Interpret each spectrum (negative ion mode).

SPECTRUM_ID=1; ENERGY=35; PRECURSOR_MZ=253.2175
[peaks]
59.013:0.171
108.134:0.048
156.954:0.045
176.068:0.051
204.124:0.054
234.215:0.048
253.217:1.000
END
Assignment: Best ion formula, uncertain: C16H29O2-. Observed at 7.0 min.

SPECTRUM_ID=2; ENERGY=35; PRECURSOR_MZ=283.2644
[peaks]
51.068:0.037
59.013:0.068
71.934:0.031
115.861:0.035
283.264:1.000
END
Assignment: Ion formula C18H35O2-; adduct and structure open. Observed at 7.0 min.

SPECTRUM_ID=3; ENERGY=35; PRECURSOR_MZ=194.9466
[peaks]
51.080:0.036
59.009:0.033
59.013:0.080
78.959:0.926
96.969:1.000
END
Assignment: Reads as salt cluster ion (C2H5O6PK-). Observed at 7.0 min.

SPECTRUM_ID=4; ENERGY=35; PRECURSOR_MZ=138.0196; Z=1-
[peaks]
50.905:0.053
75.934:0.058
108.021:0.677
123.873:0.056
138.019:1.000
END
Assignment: Ion formula C6H4NO3-; adduct and structure open. Observed at 7.1 min.

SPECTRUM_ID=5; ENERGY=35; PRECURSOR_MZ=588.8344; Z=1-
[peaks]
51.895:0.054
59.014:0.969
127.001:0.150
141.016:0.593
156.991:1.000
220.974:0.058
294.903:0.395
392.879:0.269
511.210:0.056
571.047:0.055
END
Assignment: Reads as salt cluster ion (C8H7O14ClF3Na4K2-). Observed at 7.1 min.

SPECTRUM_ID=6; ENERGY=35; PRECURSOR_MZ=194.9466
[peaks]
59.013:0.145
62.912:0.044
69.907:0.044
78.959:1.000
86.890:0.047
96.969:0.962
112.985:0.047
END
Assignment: Reads as salt cluster ion (C2H5O6PK-). Observed at 7.1 min.

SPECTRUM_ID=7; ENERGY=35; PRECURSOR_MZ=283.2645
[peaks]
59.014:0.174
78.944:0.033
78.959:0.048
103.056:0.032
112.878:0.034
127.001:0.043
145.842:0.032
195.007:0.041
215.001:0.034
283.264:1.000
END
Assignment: Ion formula C18H35O2-; adduct and structure open. Observed at 7.1 min.

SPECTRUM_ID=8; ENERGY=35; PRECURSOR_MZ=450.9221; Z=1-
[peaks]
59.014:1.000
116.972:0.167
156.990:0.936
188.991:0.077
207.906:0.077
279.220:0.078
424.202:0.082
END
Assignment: Reads as inorganic or metal-containing ion. This scan alone may not settle the call. Observed at 7.1 min.

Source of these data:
Organism: Vibrio cholerae
Acquired on: Thermo Fusion Orbitrap
Sample: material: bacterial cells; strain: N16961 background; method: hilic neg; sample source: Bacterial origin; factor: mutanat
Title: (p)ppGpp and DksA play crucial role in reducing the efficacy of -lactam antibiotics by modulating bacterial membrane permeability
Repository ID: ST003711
